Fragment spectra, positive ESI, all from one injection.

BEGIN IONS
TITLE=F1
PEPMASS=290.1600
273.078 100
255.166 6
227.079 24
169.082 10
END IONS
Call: The ion is C13H24NO6+. A better scan would help confirm this. Some main peaks are unassigned, so the spectrum may be mixed. Retention time: 0.2 min.

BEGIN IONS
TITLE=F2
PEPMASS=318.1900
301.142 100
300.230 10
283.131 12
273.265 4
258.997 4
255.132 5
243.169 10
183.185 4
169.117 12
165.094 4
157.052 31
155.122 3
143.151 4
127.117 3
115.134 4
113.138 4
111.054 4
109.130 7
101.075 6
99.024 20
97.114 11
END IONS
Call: The ion is C15H28NO6+. A better scan would help confirm this. Some main peaks are unassigned, so the spectrum may be mixed. Retention time: 0.3 min.

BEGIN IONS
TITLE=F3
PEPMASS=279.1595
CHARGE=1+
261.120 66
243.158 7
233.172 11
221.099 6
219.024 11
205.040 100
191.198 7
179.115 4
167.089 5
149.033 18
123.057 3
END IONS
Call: The ion is C16H23O4+. A better scan would help confirm this. Some main peaks are unassigned, so the spectrum may be mixed. Retention time: 0.3 min.

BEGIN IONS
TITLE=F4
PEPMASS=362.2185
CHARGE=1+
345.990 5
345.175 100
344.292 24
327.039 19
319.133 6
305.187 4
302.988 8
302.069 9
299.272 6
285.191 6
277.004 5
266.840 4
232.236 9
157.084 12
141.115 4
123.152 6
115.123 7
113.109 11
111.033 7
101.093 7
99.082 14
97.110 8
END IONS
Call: Small ions: 115.123 C6H15N2+, 113.109 C6H13N2+. No formula scored well. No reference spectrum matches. Retention time: 0.4 min.

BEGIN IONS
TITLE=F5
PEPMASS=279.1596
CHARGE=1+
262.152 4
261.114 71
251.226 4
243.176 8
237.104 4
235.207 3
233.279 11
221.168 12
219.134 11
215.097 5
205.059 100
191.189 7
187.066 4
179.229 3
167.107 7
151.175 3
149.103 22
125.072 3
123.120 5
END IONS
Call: The ion is C16H23O4+. A better scan would help confirm this. Some main peaks are unassigned, so the spectrum may be mixed. Retention time: 0.8 min.

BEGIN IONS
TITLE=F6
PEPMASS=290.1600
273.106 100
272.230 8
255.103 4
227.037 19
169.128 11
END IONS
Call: The ion is C13H24NO6+. A better scan would help confirm this. Some main peaks are unassigned, so the spectrum may be mixed. Retention time: 0.8 min.

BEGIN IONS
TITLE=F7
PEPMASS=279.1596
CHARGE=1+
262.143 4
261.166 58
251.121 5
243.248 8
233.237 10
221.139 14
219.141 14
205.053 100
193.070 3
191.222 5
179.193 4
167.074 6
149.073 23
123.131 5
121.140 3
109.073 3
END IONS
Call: The ion is C16H23O4+. A better scan would help confirm this. Some main peaks are unassigned, so the spectrum may be mixed. Retention time: 1.2 min.

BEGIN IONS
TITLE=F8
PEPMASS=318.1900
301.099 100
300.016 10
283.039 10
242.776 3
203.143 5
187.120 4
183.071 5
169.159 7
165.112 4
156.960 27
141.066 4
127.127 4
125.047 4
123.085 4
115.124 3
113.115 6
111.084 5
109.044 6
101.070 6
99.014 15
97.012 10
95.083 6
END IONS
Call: The ion is C15H28NO6+. A better scan would help confirm this. Some main peaks are unassigned, so the spectrum may be mixed. Retention time: 1.4 min.

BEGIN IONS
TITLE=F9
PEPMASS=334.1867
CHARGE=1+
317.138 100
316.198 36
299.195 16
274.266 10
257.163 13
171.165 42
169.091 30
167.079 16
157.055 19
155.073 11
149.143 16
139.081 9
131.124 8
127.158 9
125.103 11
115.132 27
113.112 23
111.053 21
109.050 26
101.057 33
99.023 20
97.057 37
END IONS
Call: Best ion formula, uncertain: C15H28NO7+. A better scan would help confirm this. Some main peaks are unassigned, so the spectrum may be mixed. Retention time: 1.5 min.

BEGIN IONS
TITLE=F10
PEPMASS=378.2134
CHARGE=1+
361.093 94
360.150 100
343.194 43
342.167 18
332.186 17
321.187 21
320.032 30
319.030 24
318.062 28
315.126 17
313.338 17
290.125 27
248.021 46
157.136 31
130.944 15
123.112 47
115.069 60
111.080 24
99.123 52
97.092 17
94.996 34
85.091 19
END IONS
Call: Best ion formula, uncertain: C17H32NO8+. A better scan would help confirm this. Some main peaks are unassigned, so the spectrum may be mixed. Retention time: 1.5 min.

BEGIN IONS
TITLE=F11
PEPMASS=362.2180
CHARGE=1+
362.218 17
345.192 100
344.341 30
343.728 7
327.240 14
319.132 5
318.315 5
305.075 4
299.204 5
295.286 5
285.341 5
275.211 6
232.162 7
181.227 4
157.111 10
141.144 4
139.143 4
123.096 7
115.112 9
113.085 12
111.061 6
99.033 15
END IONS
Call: Mass differences fit NH3 to 345.192. Candidate ion formulas, none certain: C17H32NO7+ (score 0.35, explains 41%). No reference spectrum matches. Retention time: 1.6 min.

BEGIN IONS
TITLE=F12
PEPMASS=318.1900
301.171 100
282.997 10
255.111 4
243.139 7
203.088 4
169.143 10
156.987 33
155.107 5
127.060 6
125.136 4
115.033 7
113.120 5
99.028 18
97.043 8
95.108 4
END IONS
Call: The ion is C15H28NO6+. A better scan would help confirm this. Some main peaks are unassigned, so the spectrum may be mixed. Retention time: 1.8 min.

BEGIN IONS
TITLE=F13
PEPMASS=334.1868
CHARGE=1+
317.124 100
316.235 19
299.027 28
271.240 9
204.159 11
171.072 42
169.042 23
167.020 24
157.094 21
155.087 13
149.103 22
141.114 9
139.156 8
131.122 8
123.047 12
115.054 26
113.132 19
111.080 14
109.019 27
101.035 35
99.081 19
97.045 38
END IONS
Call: Small ions: 155.087 C12H11+, 115.054 C9H7+, 113.132 C8H17+. No formula scored well. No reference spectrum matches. Retention time: 1.9 min.

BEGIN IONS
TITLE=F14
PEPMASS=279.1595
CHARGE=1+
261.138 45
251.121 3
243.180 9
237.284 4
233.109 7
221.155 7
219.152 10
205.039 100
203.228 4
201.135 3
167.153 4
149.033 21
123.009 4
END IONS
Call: The ion is C16H23O4+. A better scan would help confirm this. Some main peaks are unassigned, so the spectrum may be mixed. Retention time: 2.0 min.

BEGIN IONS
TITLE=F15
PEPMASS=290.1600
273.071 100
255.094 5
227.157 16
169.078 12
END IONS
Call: The ion is C13H24NO6+. A better scan would help confirm this. Some main peaks are unassigned, so the spectrum may be mixed. Retention time: 2.1 min.

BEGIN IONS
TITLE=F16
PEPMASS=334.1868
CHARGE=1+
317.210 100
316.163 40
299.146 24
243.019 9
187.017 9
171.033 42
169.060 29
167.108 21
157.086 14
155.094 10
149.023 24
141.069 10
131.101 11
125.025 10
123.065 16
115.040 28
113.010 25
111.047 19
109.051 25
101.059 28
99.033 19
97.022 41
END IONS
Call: Best ion formula, uncertain: C15H28NO7+. A better scan would help confirm this. Retention time: 2.3 min.

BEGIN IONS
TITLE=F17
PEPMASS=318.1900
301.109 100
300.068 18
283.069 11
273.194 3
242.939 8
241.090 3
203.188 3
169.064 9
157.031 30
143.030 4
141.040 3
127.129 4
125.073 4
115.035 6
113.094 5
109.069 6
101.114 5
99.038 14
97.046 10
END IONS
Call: The ion is C15H28NO6+. A better scan would help confirm this. Some main peaks are unassigned, so the spectrum may be mixed. Retention time: 2.4 min.

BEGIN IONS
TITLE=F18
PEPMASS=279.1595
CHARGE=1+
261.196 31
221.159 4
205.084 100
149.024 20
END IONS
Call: Best ion formula, uncertain: C16H23O4+. A better scan would help confirm this. Retention time: 2.4 min.

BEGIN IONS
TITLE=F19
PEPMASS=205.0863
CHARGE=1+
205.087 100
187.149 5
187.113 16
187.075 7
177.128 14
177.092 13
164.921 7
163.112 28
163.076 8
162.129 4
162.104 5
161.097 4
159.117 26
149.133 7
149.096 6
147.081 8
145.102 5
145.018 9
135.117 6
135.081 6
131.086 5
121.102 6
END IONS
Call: Mass differences fit H2O to 187.075, CO to 177.092, C2H2O to 163.076, C2H2O3 to 131.086. Best ion formula, uncertain: C12H13O3+. A better scan would help confirm this. Retention time: 2.4 min.

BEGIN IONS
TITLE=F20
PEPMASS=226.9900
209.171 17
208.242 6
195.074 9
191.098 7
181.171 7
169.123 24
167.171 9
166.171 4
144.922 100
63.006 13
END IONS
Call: Likely inorganic or metal-containing ion. A better scan would help confirm this. (p = 0.78). Retention time: 2.7 min.

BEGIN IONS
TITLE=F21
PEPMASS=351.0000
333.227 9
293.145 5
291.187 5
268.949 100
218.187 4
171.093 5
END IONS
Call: Reads as salt cluster ion (C8H12O8Na5+). A better scan would help confirm this. (p = 0.95). Retention time: 2.7 min.

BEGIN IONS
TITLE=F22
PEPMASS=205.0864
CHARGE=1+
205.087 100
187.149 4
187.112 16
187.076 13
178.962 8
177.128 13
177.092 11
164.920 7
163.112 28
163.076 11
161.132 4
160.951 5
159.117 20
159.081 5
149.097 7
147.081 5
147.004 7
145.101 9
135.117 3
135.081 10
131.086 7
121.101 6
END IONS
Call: Mass differences fit H2O to 187.076, CO to 177.092, C2H2O to 163.076, C2H2O3 to 131.086. Fragment formulas: 187.076 C12H11O2+, 177.092 C11H13O2+, 163.076 C10H11O2+, 135.081 C9H11O+. Best ion formula, uncertain: C12H13O3+. Retention time: 3.0 min.

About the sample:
Instrument: LTQ Velos ETD
Run details: method: lipidomics LC-MS/MS positive mode; run type: blank
Study: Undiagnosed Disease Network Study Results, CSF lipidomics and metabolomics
